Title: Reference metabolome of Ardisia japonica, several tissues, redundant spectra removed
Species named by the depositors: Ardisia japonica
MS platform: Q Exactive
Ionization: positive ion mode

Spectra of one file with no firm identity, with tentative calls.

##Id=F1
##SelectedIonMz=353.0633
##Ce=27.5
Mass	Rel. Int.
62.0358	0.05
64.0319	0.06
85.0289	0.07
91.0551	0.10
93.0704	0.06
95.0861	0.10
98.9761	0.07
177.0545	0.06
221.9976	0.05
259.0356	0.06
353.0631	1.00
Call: Best ion formula, uncertain: C17H14NaO7+.

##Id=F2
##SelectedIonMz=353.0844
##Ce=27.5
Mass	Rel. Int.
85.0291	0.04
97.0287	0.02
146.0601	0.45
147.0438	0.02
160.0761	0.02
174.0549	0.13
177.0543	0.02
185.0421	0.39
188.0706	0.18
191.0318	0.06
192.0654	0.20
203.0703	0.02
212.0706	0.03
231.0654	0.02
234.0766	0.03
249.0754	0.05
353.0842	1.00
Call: The ion is C14H18NaO9+.

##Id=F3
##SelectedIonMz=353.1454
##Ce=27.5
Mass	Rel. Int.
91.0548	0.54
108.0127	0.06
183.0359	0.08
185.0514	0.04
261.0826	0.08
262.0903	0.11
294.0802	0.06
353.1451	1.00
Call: [M]+ of C25H22P: Benzyltriphenylphosphonium, c1ccc(C[P+](c2ccccc2)(c2ccccc2)c2ccccc2)cc1.

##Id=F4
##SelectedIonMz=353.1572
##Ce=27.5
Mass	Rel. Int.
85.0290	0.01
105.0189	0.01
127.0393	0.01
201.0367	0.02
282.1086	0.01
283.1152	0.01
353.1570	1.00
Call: Best ion formula, uncertain: C16H26NaO7+.
Assigned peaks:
- 353.1570 = C16H26NaO7+ precursor
- 283.1152 = C12H20NaO6+ (loss of C4H6O)
- 201.0367 = C6H10NaO6+
- 127.0393 = C6H7O3+
- 105.0189 = C3H5O4+
- 85.0290 = C4H5O2+

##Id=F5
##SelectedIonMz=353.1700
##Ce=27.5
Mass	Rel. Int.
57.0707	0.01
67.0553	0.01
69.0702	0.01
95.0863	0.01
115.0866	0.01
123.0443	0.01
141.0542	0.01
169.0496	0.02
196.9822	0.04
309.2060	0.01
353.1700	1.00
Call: Low-mass fragments fit 169.0496 C8H9O4+, 141.0542 C7H9O3+, 123.0443 C7H7O2+, 115.0866 C5H11N2O+, 69.0702 C5H9+.

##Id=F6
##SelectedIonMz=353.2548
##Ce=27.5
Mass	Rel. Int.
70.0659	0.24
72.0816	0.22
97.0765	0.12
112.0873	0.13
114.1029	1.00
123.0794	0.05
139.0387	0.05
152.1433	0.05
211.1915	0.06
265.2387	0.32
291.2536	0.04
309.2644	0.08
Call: Best ion formula, uncertain: C18H33N4O3+.
Assigned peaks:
- 309.2644 = C17H33N4O+ (loss of CO2)
- 291.2536 = C17H31N4+ (loss of CH2O3)
- 265.2387 = C15H29N4+ (loss of C3H4O3)
- 211.1915 = C11H23N4+
- 152.1433 = C10H18N+
- 139.0387 = C7H7O3+
- 114.1029 = C5H12N3+
- 112.0873 = C5H10N3+
- 97.0765 = C5H9N2+
- 72.0816 = C4H10N+
- 70.0659 = C4H8N+

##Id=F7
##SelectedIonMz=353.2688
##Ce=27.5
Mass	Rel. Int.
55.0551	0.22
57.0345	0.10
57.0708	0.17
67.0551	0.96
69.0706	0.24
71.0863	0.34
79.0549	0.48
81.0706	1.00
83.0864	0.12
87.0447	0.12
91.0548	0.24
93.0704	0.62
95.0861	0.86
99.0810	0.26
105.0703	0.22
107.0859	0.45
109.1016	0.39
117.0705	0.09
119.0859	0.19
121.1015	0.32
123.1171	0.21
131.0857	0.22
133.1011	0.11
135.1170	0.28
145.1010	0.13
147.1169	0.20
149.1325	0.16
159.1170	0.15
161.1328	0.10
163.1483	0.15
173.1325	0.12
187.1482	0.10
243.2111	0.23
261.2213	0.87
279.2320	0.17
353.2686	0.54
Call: Tentatively the lipid MG 18:3 (C21H36O4, [M+H]+).
Assigned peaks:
- 353.2686 = C21H37O4+ precursor
- 279.2320 = C18H31O2+ (loss of C3H6O2)
- 261.2213 = C18H29O+ (loss of C3H8O3)
- 243.2111 = C18H27+
- 187.1482 = C14H19+
- 173.1325 = C13H17+
- 163.1483 = C12H19+
- 161.1328 = C12H17+
- 159.1170 = C12H15+
- 149.1325 = C11H17+
- 147.1169 = C11H15+
- 145.1010 = C11H13+
- 135.1170 = C10H15+
- 133.1011 = C10H13+
- 131.0857 = C10H11+
- 123.1171 = C9H15+
- 121.1015 = C9H13+
- 119.0859 = C9H11+
- 117.0705 = C9H9+
- 109.1016 = C8H13+
- 107.0859 = C8H11+
- 105.0703 = C8H9+
- 99.0810 = C6H11O+
- 95.0861 = C7H11+
- 93.0704 = C7H9+
- 91.0548 = C7H7+
- 87.0447 = C4H7O2+
- 83.0864 = C6H11+
- 81.0706 = C6H9+
- 79.0549 = C6H7+
- 71.0863 = C5H11+
- 69.0706 = C5H9+
- 67.0551 = C5H7+
- 57.0708 = C4H9+
- 57.0345 = C3H5O+
- 55.0551 = C4H7+

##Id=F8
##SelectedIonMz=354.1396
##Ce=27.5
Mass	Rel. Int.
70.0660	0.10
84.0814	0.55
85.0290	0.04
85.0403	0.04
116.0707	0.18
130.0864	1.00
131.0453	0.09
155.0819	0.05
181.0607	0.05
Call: Low-mass fragments fit 155.0819 C7H11N2O2+, 130.0864 C6H12NO2+, 116.0707 C5H10NO2+.

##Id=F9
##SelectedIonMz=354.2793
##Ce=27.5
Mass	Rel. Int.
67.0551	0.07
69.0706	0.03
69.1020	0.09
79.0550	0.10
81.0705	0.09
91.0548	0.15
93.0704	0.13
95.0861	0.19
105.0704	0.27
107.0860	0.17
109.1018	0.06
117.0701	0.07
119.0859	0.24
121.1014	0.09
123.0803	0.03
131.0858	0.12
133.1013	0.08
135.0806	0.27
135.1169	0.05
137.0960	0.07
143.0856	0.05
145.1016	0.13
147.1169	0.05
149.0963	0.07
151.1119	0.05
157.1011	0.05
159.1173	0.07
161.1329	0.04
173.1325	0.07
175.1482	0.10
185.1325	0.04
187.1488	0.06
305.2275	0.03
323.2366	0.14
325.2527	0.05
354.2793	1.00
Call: Best ion formula, uncertain: C24H36NO+.
Assigned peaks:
- 354.2793 = C24H36NO+ precursor
- 325.2527 = C23H33O+ (loss of CH3N)
- 323.2366 = C23H31O+ (loss of CH5N)
- 305.2275 = C23H29+ (loss of CH7NO)
- 187.1488 = C14H19+
- 185.1325 = C14H17+
- 175.1482 = C13H19+
- 173.1325 = C13H17+
- 161.1329 = C12H17+
- 159.1173 = C12H15+
- 157.1011 = C12H13+
- 151.1119 = C10H15O+
- 149.0963 = C10H13O+
- 147.1169 = C11H15+
- 145.1016 = C11H13+
- 143.0856 = C11H11+
- 137.0960 = C9H13O+
- 135.1169 = C10H15+
- 135.0806 = C9H11O+
- 133.1013 = C10H13+
- 131.0858 = C10H11+
- 123.0803 = C8H11O+
- 121.1014 = C9H13+
- 119.0859 = C9H11+
- 117.0701 = C9H9+
- 109.1018 = C8H13+
- 107.0860 = C8H11+
- 105.0704 = C8H9+
- 95.0861 = C7H11+
- 93.0704 = C7H9+
- 91.0548 = C7H7+
- 81.0705 = C6H9+
- 79.0550 = C6H7+
- 69.0706 = C5H9+
- 67.0551 = C5H7+

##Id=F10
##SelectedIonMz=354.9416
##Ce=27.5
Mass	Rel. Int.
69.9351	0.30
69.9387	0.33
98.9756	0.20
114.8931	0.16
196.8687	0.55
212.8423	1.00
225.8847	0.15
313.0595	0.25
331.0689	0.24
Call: Reads as inorganic or metal-containing ion.

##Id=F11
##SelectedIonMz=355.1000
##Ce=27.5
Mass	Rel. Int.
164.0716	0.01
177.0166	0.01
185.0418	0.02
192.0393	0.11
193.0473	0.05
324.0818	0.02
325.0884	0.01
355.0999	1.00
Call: [M+Na]+ of C14H20O9; a weak lead is Leonuriside A, COc1cc(O)cc(OC)c1OC1OC(CO)C(O)C(O)C1O or something close to it. Class: Organooxygen compounds.
Chance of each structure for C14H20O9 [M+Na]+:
- 0.32 Leonuriside A, COc1cc(O)cc(OC)c1OC1OC(CO)C(O)C(O)C1O
- 0.16 Koaburaside, COc1cc(OC2OC(CO)C(O)C(O)C2O)cc(OC)c1O
- 0.52 not listed
Assigned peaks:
- 355.0999 = C14H20NaO9+ precursor
- 324.0818 = C13H17NaO8+•
- 193.0473 = C8H10NaO4+
- 192.0393 = C8H9NaO4+•
- 185.0418 = C6H10NaO5+
- 177.0166 = C7H6NaO4+

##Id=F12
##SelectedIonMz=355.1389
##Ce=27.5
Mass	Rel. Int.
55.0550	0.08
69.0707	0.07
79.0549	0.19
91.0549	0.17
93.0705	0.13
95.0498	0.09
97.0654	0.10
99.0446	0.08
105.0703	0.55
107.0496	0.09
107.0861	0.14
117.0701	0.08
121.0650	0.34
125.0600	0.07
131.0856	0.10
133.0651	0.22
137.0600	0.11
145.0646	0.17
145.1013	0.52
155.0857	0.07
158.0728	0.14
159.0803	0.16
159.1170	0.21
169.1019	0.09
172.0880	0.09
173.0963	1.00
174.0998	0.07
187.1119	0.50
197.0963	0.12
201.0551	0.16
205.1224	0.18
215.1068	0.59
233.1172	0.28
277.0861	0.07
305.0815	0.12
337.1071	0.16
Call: C17H23O8+; most likely C17H22O8 as [M+H]+. No structure assigned.
Assigned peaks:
- 233.1172 = C14H17O3+
- 215.1068 = C14H15O2+
- 205.1224 = C13H17O2+
- 197.0963 = C14H13O+
- 187.1119 = C13H15O+
- 173.0963 = C12H13O+
- 169.1019 = C13H13+
- 159.1170 = C12H15+
- 159.0803 = C11H11O+
- 158.0728 = C11H10O+•
- 155.0857 = C12H11+
- 145.1013 = C11H13+
- 145.0646 = C10H9O+
- 137.0600 = C8H9O2+
- 133.0651 = C9H9O+
- 131.0856 = C10H11+
- 125.0600 = C7H9O2+
- 121.0650 = C8H9O+
- 117.0701 = C9H9+
- 107.0861 = C8H11+
- 107.0496 = C7H7O+
- 105.0703 = C8H9+
- 99.0446 = C5H7O2+
- 97.0654 = C6H9O+
- 95.0498 = C6H7O+
- 93.0705 = C7H9+
- 91.0549 = C7H7+
- 79.0549 = C6H7+
- 69.0707 = C5H9+
- 55.0550 = C4H7+

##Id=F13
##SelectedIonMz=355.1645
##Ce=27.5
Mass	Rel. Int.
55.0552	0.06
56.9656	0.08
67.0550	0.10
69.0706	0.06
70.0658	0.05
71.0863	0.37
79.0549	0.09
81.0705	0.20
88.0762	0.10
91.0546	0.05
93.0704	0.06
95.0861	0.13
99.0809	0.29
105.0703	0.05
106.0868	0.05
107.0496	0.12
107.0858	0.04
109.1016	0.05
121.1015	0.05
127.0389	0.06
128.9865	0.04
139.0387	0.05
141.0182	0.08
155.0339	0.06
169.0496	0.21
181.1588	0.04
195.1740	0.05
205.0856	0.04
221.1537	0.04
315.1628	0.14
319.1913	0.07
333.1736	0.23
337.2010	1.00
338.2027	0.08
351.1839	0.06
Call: Low-mass fragments fit 169.0496 C8H9O4+, 155.0339 C7H7O4+, 141.0182 C6H5O4+, 139.0387 C7H7O3+, 127.0389 C6H7O3+, 121.1015 C9H13+, 107.0496 C7H7O+, 99.0809 C6H11O+, 95.0861 C7H11+, 93.0704 C7H9+, 88.0762 C4H10NO+.

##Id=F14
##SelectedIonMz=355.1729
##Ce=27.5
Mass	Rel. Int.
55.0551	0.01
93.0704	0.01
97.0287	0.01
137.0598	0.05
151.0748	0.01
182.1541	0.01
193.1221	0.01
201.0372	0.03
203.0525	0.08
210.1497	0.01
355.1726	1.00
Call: Best ion formula, uncertain: C16H28NaO7+.
Chance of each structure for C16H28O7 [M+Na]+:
- 0.14 p-Menth-8-ene-2,10-diol 2-glucoside, C=C(CO)C1CCC(C)C(OC2OC(CO)C(O)C(O)C2O)C1
- 0.08 C=CC1(C)CCC(C(C)(C)OC2OC(CO)C(O)C(O)C2O)O1
- 0.05 2,4-Thujanediol 4-O-Glucopyranoside, CC(C)C12CC1C(C)(OC1OC(CO)C(O)C(O)C1O)CC2O
- 0.05 C=CC(C)(CCC=C(C)CO)OC1OC(CO)C(O)C(O)C1O
- 0.68 not listed
Assigned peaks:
- 355.1726 = C16H28NaO7+ precursor
- 203.0525 = C6H12NaO6+
- 201.0372 = C6H10NaO6+
- 193.1221 = C12H17O2+
- 151.0748 = C9H11O2+
- 137.0598 = C8H9O2+
- 97.0287 = C5H5O2+
- 93.0704 = C7H9+
- 55.0551 = C4H7+

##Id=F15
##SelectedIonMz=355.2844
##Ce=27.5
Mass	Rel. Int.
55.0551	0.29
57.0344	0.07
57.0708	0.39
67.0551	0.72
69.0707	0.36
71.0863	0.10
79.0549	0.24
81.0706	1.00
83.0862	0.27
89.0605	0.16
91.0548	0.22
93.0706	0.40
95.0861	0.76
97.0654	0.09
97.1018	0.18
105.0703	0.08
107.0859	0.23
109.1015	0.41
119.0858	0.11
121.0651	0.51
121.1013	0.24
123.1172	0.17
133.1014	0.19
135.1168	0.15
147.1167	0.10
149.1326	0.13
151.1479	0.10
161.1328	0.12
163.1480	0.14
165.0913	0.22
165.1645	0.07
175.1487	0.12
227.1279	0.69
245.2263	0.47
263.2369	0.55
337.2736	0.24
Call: C21H39O4+; most likely C21H38O4 as [M+H]+. No structure assigned.
Assigned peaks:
- 337.2736 = C21H37O3+ (loss of H2O)
- 263.2369 = C18H31O+ (loss of C3H8O3)
- 245.2263 = C18H29+
- 227.1279 = C12H19O4+
- 175.1487 = C13H19+
- 165.1645 = C12H21+
- 165.0913 = C10H13O2+
- 163.1480 = C12H19+
- 161.1328 = C12H17+
- 151.1479 = C11H19+
- 149.1326 = C11H17+
- 147.1167 = C11H15+
- 135.1168 = C10H15+
- 133.1014 = C10H13+
- 123.1172 = C9H15+
- 121.1013 = C9H13+
- 121.0651 = C8H9O+
- 119.0858 = C9H11+
- 109.1015 = C8H13+
- 107.0859 = C8H11+
- 105.0703 = C8H9+
- 97.1018 = C7H13+
- 97.0654 = C6H9O+
- 95.0861 = C7H11+
- 93.0706 = C7H9+
- 91.0548 = C7H7+
- 83.0862 = C6H11+
- 81.0706 = C6H9+
- 79.0549 = C6H7+
- 71.0863 = C5H11+
- 69.0707 = C5H9+
- 67.0551 = C5H7+
- 57.0708 = C4H9+
- 57.0344 = C3H5O+
- 55.0551 = C4H7+
